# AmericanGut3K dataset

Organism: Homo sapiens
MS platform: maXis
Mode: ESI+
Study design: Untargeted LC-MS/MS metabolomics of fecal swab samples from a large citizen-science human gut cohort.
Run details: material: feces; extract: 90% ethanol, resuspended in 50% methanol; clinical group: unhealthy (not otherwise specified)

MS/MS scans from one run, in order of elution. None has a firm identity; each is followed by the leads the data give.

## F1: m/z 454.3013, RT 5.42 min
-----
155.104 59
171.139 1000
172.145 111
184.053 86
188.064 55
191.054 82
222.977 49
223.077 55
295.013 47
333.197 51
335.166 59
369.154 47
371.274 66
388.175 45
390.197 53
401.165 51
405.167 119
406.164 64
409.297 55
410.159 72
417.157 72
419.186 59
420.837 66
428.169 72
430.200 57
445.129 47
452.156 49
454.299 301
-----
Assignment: Ion formula C21H44NO9+; adduct and structure open. A better scan would help confirm this.

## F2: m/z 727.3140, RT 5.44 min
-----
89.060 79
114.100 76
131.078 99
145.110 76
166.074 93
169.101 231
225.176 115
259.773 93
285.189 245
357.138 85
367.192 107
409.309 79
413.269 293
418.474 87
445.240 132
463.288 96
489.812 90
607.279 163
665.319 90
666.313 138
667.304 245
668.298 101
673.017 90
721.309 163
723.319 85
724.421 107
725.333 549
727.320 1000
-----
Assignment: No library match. No confident formula. Fragments with one fitting formula: 169.101 C13H13+, 89.060 C4H9O2+.

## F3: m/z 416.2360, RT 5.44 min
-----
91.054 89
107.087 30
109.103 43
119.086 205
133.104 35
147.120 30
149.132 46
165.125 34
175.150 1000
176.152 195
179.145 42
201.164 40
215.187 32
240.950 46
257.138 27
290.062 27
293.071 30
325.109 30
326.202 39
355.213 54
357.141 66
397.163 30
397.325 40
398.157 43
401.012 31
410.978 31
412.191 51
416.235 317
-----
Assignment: Ion formula probably C23H34N3O2S+. A better scan would help confirm this.

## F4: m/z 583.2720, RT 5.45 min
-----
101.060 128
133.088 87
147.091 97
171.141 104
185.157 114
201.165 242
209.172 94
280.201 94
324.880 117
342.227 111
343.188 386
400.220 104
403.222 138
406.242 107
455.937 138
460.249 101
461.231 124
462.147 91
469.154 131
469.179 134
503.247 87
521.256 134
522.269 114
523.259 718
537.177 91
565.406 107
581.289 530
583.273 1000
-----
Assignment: Ion formula probably C27H44NaO12+. A better scan would help confirm this.

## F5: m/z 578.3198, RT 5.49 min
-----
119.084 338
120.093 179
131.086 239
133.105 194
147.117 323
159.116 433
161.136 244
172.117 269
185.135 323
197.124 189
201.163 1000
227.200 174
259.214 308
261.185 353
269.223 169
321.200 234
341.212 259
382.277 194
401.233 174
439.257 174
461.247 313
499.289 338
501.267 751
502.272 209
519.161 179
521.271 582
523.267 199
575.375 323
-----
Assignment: Ion formula probably C27H48NO12+. A better scan would help confirm this.
Fragment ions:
  120.093 C9H12+•
  131.086 C10H11+
  147.117 C11H15+
  159.116 C12H15+
  201.163 C15H21+
  227.200 C14H27O2+
  261.185 C17H25O2+
  382.277 C18H40NO7+ (loss of C9H8O5)
  401.233 C24H33O5+ (loss of C3H15NO7)
  439.257 C23H37NO7+•
  499.289 C26H43O9+ (loss of CH5NO3)
  501.267 C25H41O10+ (loss of C2H7NO2)

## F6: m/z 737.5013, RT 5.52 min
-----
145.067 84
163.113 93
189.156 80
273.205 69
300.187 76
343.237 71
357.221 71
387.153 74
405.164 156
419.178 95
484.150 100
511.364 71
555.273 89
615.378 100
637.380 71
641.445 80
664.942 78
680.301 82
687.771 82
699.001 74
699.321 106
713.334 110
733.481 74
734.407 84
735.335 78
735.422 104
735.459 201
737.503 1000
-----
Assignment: Ion formula C36H74NaO13+; adduct and structure open. This ion alone may not settle the call.

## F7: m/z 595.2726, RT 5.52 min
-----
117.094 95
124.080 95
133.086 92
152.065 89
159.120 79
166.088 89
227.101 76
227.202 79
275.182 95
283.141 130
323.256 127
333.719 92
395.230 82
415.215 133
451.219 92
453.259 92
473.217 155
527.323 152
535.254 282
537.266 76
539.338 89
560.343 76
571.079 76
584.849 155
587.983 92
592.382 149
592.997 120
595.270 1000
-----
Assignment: Ion formula probably C28H44NaO12+. A better scan would help confirm this.

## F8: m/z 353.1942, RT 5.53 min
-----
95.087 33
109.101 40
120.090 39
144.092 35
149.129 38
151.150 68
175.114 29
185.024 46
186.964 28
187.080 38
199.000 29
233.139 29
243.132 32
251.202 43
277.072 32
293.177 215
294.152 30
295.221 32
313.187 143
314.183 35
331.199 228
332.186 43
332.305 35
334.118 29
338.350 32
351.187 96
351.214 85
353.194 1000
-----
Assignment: Ion formula probably C17H30NaO6+. A better scan would help confirm this.

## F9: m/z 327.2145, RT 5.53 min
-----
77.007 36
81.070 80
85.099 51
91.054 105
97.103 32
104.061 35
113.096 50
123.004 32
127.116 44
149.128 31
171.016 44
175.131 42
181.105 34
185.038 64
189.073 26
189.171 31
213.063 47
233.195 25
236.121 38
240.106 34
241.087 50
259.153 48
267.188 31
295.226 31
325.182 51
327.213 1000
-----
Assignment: Ion formula C16H32NaO5+; adduct and structure open. This ion alone may not settle the call.

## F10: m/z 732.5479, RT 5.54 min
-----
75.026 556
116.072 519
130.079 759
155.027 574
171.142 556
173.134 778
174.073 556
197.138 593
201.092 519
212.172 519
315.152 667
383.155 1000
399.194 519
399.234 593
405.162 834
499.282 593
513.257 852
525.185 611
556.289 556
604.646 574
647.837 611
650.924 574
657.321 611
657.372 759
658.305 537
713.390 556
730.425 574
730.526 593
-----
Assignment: Ion formula probably C36H78NO13+. A better scan would help confirm this. Some main peaks are unassigned, so the spectrum may be mixed.

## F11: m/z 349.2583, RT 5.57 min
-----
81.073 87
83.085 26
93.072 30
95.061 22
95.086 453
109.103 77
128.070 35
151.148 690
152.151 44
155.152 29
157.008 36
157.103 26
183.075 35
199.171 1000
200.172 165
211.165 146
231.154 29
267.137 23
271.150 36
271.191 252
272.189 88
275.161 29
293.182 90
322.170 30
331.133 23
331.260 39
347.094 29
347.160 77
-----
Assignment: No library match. No confident formula. Fragments with one fitting formula: 151.148 C11H19+, 95.086 C7H11+.

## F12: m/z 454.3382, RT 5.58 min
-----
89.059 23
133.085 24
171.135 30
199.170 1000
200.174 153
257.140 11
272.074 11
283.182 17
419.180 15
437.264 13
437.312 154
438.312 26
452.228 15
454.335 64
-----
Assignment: [M+NH4]+ of C22H44O8, probably CCCCCCCCCC(=O)OCCOCCOCCOCCOCCOCCO. Likely class: Fatty Acyls.
Fragment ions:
  199.170 C12H23O2+ (*CCOC(=O)CCCCCCCCC)
  437.312 C22H45O8+ (loss of NH3)
  454.335 C22H48NO8+ (precursor)
Structure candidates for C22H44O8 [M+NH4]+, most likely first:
  CCCCCCCCCC(=O)OCCOCCOCCOCCOCCOCCO, p=77%
  not listed, p=23%

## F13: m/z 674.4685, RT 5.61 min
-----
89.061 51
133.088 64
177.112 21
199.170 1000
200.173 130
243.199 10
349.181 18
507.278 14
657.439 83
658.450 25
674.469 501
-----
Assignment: Ion formula probably C32H68NO13+. The call may need more than this one scan.

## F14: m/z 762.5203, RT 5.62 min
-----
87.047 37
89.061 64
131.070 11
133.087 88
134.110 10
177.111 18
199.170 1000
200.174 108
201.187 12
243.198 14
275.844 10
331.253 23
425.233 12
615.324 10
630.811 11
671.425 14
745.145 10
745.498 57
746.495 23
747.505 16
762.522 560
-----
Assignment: [M+NH4]+ of C36H72O15, probably CCCCCCCCCC(=O)OCCOCCOCCOCCOCCOCCOCCOCCOCCOCCOCCOCCOCCO. Likely class: Fatty Acyls.
Fragment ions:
  199.170 C12H23O2+ (*CCOC(=O)CCCCCCCCC)
  745.498 C36H73O15+ (loss of NH3)
  762.522 C36H76NO15+ (precursor)
Structure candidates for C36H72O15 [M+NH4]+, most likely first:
  CCCCCCCCCC(=O)OCCOCCOCCOCCOCCOCCOCCOCCOCCOCCOCCOCCOCCO, p=73%
  not listed, p=27%

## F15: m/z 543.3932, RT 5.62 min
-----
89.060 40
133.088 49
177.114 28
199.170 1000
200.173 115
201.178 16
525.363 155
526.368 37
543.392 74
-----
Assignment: Ion formula probably C36H51N2O2+. This ion alone may not settle the call.
Fragment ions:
  199.170 C12H23O2+
  543.392 C36H51N2O2+ (precursor)

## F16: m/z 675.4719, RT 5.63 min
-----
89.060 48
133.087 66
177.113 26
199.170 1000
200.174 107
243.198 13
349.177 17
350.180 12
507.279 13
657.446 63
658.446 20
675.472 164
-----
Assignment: Ion formula probably C32H68NO13+. The selected precursor is its M+1 isotope peak.

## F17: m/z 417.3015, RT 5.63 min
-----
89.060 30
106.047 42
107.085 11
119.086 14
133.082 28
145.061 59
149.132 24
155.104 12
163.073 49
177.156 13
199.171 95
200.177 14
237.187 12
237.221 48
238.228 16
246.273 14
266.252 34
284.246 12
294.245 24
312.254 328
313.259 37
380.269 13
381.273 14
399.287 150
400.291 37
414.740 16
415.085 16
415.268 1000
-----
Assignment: Ion formula probably C26H41O4+. A better scan would help confirm this. Some main peaks are unassigned, so the spectrum may be mixed.

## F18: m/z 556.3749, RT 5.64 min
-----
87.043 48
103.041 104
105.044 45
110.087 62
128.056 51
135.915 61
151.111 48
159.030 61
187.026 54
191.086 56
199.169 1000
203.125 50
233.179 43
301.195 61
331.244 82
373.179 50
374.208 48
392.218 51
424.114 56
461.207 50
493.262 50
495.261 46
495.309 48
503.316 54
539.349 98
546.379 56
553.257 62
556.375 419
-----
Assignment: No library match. Candidate ion formulas, none certain: C32H50N3O5+ (score 0.56, explains 63%). Under C32H50N3O5+: fragments: 539.349 C32H47N2O5+, 495.309 C31H43O5+, 392.218 C20H30N3O5+, 301.195 C23H25+, 199.169 C12H23O2+, 191.086 C15H11+, 151.111 C10H15O+, 105.044 C6H5N2+.

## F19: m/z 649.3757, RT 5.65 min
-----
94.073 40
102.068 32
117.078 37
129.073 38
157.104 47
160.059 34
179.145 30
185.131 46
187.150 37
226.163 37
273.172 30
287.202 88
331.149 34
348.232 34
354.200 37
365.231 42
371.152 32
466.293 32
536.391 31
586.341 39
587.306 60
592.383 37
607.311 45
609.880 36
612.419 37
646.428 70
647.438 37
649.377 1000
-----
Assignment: Ion formula probably C30H58NaO13+. A better scan would help confirm this.
